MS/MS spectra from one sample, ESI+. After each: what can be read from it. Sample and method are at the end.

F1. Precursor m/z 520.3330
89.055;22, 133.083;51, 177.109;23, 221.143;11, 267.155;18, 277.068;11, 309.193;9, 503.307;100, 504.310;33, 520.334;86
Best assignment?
Ion formula probably C22H50NO12+. This scan alone may not settle the call. Retention time: 2.6 min.

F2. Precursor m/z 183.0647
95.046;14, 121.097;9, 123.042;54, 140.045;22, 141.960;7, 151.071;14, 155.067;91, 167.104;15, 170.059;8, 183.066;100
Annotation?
Composition C9H11O4+; not identified further. This scan alone may not settle the call. Retention time: 2.6 min.

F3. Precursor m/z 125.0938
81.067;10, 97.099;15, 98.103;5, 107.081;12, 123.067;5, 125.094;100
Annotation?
Ion formula probably C6H14NaO+. This scan alone may not settle the call. Retention time: 2.6 min.

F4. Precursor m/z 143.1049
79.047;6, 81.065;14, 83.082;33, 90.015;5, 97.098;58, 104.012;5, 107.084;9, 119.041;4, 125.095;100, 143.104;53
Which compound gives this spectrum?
Composition C8H15O2+; not identified further. This scan alone may not settle the call. Retention time: 2.6 min.

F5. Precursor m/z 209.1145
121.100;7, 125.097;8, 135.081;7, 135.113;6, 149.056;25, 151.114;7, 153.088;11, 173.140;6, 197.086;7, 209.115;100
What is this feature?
Ion formula probably C10H18NaO3+. The call may need more than this one scan. Retention time: 2.6 min.

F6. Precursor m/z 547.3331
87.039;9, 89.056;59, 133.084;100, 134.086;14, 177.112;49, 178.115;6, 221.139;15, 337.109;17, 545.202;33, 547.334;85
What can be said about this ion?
[M+H]+ of C24H50O13, probably dodecaethylene glycol, OCCOCCOCCOCCOCCOCCOCCOCCOCCOCCOCCOCCO. Class: Organooxygen compounds. Retention time: 2.6 min.
Peaks:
- 133.084 C6H13O3+
- 177.112 C8H17O4+
- 221.139 C10H21O5+
- 547.334 C24H51O13+ (precursor)
Possible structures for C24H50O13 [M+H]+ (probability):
- dodecaethylene glycol, OCCOCCOCCOCCOCCOCCOCCOCCOCCOCCOCCOCCO 79%
- none of these 21%

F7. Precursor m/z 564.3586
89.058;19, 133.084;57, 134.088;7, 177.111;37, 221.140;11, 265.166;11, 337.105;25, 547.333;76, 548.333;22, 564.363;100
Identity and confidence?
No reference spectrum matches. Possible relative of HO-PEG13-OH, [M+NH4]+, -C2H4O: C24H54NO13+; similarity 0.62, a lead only. No confident formula. Mass differences fit NH3 to 547.333. Fragments with one fitting formula: 89.058 C4H9O2+. Retention time: 2.6 min.

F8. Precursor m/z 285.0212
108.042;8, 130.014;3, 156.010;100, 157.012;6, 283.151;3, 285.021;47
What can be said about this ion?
[M+H]+ of C10H9ClN4O2S, probably Sulfachloropyridazine, Nc1ccc(S(=O)(=O)Nc2ccc(Cl)nn2)cc1. Class: Benzene and substituted derivatives. Retention time: 2.6 min.
Peaks:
- 156.010 C6H6NO2S+
- 285.021 C10H10ClN4O2S+ (precursor)
Possible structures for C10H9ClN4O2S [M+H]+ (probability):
- Sulfachloropyridazine, Nc1ccc(S(=O)(=O)Nc2ccc(Cl)nn2)cc1 90%
- Sulfaclozine, Nc1ccc(S(=O)(=O)Nc2cncc(Cl)n2)cc1 4%
- none of these 6%

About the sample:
Sample origin: Homo sapiens
MS platform: maXis
Clinical group: healthy
Material: skin
Project: DrugMetabolism
